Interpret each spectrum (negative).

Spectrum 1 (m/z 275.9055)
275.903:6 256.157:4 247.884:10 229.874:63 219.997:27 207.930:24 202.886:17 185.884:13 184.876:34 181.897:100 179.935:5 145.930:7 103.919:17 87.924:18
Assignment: Reads as inorganic or metal-containing ion. The spectrum may be mixed. tR 3.9 min. CE 40.

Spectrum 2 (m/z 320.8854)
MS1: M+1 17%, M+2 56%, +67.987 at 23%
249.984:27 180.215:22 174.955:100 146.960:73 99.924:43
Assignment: Reads as inorganic or metal-containing ion. tR 3.9 min. CE 40.

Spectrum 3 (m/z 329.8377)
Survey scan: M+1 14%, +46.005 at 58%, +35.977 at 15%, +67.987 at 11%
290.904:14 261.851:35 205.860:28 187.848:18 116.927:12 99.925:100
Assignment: Reads as inorganic or metal-containing ion. tR 3.9 min. CE 40.

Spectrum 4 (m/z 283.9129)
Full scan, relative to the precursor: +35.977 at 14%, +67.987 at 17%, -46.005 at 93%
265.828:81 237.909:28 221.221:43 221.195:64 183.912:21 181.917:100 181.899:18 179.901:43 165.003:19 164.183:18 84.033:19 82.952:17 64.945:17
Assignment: Reads as inorganic or metal-containing ion. tR 3.9 min. CE 40.

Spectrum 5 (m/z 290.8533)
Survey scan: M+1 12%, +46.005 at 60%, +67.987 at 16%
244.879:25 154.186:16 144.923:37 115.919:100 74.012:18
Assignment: Reads as inorganic or metal-containing ion. tR 3.9 min. CE 40.

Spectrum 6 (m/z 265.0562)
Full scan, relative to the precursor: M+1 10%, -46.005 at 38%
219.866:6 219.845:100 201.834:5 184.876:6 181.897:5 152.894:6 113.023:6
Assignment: Reads as inorganic or metal-containing ion. tR 3.9 min. CE 40.

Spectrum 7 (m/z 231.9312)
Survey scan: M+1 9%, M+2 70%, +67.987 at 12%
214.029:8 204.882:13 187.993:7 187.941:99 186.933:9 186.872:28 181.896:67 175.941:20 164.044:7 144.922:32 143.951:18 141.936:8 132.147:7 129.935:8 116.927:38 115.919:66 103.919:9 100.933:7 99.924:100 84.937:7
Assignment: Reads as inorganic or metal-containing ion. tR 3.9 min. CE 40.

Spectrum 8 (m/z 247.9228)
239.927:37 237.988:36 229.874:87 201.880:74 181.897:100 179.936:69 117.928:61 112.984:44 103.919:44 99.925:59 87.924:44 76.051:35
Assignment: Reads as inorganic or metal-containing ion. The spectrum may be mixed. tR 3.8 min. CE 40.

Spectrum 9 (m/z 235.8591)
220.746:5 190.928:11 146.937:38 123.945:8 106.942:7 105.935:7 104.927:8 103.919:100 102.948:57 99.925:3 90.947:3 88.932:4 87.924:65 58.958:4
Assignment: Reads as inorganic or metal-containing ion. The spectrum may be mixed. tR 3.9 min. CE 40.

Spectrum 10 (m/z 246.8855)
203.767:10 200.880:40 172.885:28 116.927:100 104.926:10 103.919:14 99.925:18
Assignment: Reads as inorganic or metal-containing ion. The spectrum may be mixed. tR 3.9 min. CE 40.

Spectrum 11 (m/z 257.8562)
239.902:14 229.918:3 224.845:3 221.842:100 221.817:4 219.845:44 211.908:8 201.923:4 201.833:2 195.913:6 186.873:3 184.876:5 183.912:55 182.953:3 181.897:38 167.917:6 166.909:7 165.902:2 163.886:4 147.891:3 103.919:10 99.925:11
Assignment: Reads as inorganic or metal-containing ion. The spectrum may be mixed. tR 3.9 min. CE 40.

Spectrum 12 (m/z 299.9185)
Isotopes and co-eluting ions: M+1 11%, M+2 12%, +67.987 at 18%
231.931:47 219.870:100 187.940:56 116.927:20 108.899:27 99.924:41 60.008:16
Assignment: Reads as inorganic or metal-containing ion. tR 3.9 min. CE 40.

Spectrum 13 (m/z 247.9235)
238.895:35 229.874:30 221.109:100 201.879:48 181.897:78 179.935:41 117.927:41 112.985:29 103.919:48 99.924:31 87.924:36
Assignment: Reads as inorganic or metal-containing ion. The spectrum may be mixed. tR 3.9 min. CE 40.

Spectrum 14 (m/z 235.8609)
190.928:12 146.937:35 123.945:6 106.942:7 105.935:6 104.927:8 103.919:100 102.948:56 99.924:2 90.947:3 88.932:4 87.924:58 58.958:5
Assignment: Reads as inorganic or metal-containing ion. The spectrum may be mixed. tR 3.9 min. CE 40.

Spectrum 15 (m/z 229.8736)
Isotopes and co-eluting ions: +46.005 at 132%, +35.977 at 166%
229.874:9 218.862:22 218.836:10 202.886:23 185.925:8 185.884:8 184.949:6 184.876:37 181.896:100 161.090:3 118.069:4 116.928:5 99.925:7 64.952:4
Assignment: Reads as inorganic or metal-containing ion. tR 3.9 min. CE 40.

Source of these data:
Sample origin: Edwardsiella tarda
Instrument: Agilent 6470A
Treatment: exogenous L-arginine
Time: 5 h
Medium: M9 minimal medium
Material: Bacterial cells
Strain: ATCC 15947
This injection: sample source: Wild-type
Dataset: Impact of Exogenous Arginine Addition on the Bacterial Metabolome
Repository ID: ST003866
